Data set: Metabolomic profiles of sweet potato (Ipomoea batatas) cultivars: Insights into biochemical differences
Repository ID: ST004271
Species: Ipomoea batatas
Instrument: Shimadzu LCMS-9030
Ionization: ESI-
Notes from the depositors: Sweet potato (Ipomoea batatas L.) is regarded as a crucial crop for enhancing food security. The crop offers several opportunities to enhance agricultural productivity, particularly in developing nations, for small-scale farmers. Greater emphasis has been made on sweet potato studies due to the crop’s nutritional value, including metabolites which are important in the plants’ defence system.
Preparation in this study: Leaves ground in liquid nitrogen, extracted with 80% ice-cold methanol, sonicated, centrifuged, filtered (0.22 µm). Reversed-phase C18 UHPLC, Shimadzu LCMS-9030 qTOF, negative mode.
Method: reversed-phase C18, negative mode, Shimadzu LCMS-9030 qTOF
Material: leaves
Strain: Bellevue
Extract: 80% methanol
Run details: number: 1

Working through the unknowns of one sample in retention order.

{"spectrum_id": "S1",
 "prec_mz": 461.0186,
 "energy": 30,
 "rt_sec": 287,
 "data": [[295.057, 45], [298.048, 64, "C16H10O6-•"], [313.070, 100, "C17H13O6- loss of CHNaO5S"]]}
Annotation: Tentative composition C18H14NaO11S-. Another ion of the same compound would help confirm this.

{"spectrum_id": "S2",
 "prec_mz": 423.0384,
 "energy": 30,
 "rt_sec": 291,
 "data": [[313.036, 79, "C16H9O7- loss of C2H6O3S"], [328.060, 100, "C17H12O7-•"], [343.085, 20]]}
Annotation: Likely formula C18H16O10S ([M-H]-, ion C18H15O10S-). Likely class: Flavonoids.
Ranked candidates for C18H16O10S [M-H]-: Mikanin 3-O-sulfate, COc1ccc(-c2oc3cc(OC)c(OC)c(O)c3c(=O)c2OS(=O)(=O)O)cc1 (0.06) | Quercetin 7,3',4'-trimethyl ether 3-sulfate, COc1cc(O)c2c(=O)c(OS(=O)(=O)O)c(-c3ccc(OC)c(OC)c3)oc2c1 (0.04) | COc1ccc(-c2oc3cc(OS(=O)(=O)O)c(OC)c(O)c3c(=O)c2OC)cc1 (in silico) (0.04) | none of these (0.86)

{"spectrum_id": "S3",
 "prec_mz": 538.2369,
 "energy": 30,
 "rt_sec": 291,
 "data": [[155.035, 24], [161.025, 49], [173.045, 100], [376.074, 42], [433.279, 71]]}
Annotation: Small ions: 173.045 C7H9O5-, 155.035 C7H7O4-. Formula: undetermined. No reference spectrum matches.

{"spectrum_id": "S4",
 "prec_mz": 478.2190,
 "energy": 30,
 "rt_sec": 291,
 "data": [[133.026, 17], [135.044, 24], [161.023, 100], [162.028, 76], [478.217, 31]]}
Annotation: Likely formula C25H34O9 ([M-H]-, ion C25H33O9-). The selected precursor is its M+1 isotope peak.

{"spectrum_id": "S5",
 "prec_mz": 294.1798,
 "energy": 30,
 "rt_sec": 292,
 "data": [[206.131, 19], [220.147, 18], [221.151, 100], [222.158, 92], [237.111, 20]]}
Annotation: Ion formula C17H25O4-; adduct and structure open. The selected precursor is its M+1 isotope peak.

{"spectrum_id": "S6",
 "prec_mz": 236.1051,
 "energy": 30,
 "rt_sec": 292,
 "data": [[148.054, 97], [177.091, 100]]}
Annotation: Tentative composition C11H14N3O3-. This scan alone may not settle the call.

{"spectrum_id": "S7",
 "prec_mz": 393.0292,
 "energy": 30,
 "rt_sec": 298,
 "data": [[283.025, 75], [298.048, 100, "C16H10O6-•"], [313.072, 27, "C17H13O6- loss of SO3"]]}
Annotation: Likely formula C17H14O9S ([M-H]-, ion C17H13O9S-).

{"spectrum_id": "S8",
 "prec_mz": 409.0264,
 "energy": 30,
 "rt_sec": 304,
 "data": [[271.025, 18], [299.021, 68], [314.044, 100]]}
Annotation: Likely formula C17H14O10S ([M-H]-, ion C17H13O10S-).

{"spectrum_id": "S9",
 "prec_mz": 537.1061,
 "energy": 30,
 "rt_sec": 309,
 "data": [[179.036, 17], [201.016, 29], [375.071, 100, "C18H15O9- loss of C9H6O3"]]}
Annotation: Tentative composition C27H21O12-.

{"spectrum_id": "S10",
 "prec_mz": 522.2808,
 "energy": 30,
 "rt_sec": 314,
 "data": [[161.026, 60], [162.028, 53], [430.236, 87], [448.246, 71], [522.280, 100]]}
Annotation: Tentative composition C28H41O9-. The selected precursor is its M+1 isotope peak.

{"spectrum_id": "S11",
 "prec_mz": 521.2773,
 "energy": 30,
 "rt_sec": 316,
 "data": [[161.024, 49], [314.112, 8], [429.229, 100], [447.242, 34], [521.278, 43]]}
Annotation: Ion formula C28H41O9-; adduct and structure open. This scan alone may not settle the call.

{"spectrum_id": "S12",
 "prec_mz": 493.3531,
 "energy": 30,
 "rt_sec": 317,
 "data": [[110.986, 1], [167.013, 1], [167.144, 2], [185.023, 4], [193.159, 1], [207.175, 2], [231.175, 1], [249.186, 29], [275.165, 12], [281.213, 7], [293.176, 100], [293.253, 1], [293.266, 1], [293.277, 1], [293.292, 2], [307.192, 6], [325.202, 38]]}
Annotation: Tentative formulas, best first: C29H49O6-, score 0.53. If right, neutral C29H50O6, [M-H]-. Assuming C29H49O6-: peaks explained: 325.202 C18H29O5-, 293.176 C17H25O4-, 281.213 C17H29O3-, 275.165 C17H23O3-, 249.186 C16H25O2-. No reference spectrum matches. The spectrum may be mixed.

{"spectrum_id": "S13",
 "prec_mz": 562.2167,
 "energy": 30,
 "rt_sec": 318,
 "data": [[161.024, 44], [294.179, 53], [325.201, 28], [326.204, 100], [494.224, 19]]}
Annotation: Formula: undetermined. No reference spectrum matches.

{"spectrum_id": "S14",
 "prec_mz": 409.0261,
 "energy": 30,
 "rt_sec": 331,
 "data": [[129.809, 7], [299.021, 28], [314.043, 100, "C16H10O7-•"]]}
Annotation: Likely formula C17H14O10S ([M-H]-, ion C17H13O10S-).

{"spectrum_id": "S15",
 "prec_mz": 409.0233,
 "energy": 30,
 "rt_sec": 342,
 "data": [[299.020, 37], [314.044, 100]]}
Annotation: Likely formula C17H14O10S ([M-H]-, ion C17H13O10S-).

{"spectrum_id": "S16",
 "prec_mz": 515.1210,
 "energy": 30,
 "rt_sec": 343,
 "data": [[135.046, 23, "C8H7O2-"], [161.024, 17, "C9H5O3-"], [173.044, 47], [179.035, 100, "C9H7O4- caffeate"], [191.056, 93, "C7H11O6- quinate"], [258.820, 6], [353.088, 16, "C16H17O9- loss of C9H6O3"]]}
Annotation: Likely 3,4-di-O-caffeoylquinic acid, O=C(C=Cc1ccc(O)c(O)c1)OC1CC(O)(C(=O)O)CC(O)C1OC(=O)C=Cc1ccc(O)c(O)c1 (C25H24O12, [M-H]-). Likely class: Organooxygen compounds.
Ranked candidates for C25H24O12 [M-H]-: 3,4-di-O-caffeoylquinic acid, O=C(C=Cc1ccc(O)c(O)c1)OC1CC(O)(C(=O)O)CC(O)C1OC(=O)C=Cc1ccc(O)c(O)c1 (0.70) | Isochlorogenic acid A, O=C(C=Cc1ccc(O)c(O)c1)OC1CC(O)(C(=O)O)CC(OC(=O)C=Cc2ccc(O)c(O)c2)C1O (0.05) | none of these (0.25)
